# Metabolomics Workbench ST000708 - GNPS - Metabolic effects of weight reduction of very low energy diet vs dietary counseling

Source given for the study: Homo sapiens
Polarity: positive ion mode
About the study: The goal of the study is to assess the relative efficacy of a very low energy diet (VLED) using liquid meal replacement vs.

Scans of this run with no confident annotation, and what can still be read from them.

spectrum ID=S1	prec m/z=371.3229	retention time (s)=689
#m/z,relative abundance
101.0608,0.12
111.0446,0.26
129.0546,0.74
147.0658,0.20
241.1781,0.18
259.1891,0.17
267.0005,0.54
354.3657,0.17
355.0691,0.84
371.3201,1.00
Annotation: Fragments with one fitting formula: 111.0446 C6H7O2+, 101.0608 C5H9O2+.

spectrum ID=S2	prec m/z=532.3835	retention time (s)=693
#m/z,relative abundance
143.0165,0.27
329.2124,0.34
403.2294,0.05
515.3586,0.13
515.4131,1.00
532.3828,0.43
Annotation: Best ion formula, uncertain: C28H54NO8+. Some main peaks are unassigned, so the spectrum may be mixed.

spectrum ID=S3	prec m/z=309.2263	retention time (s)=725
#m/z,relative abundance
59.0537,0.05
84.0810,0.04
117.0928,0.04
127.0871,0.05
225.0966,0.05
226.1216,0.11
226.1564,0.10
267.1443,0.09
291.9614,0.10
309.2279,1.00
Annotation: Fragments with one fitting formula: 127.0871 C6H11N2O+, 84.0810 C5H10N+. Possible markers: 84.0810 (lysine or pipecolate immonium).

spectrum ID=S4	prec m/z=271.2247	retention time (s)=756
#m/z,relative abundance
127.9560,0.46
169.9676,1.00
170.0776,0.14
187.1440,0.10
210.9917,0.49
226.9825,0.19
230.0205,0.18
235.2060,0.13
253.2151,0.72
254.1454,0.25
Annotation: Mass differences fit H2O to 253.2151.

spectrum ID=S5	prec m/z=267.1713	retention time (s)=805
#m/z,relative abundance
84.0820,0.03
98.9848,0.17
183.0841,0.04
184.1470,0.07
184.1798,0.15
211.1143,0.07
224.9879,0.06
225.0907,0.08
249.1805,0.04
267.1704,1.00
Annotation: Unknown.

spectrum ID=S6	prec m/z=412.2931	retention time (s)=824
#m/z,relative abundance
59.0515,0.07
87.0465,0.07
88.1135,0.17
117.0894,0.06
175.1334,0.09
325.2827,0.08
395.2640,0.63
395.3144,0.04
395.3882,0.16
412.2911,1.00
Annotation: Not annotated.

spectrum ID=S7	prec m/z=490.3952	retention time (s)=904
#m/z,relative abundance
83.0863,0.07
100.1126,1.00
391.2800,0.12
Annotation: Fragments with one fitting formula: 100.1126 C6H14N+, 83.0863 C6H11+.

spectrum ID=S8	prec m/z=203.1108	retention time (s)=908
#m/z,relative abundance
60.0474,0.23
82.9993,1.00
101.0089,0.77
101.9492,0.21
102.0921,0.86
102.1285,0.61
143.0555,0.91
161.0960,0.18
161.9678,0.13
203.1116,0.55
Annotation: No confident match or formula.

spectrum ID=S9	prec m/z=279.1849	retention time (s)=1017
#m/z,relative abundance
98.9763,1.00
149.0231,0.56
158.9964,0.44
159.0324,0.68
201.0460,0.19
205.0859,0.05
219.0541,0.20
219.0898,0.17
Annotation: Probably not a sample metabolite as such: calcium adduct ion, CaC12H31O4+. Estimated probability 0.51.

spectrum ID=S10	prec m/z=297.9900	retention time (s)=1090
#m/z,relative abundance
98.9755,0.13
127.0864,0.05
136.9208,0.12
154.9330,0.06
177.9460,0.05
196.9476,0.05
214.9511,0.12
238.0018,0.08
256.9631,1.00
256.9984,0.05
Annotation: Reads as inorganic or metal-containing ion. Estimated probability 0.80.
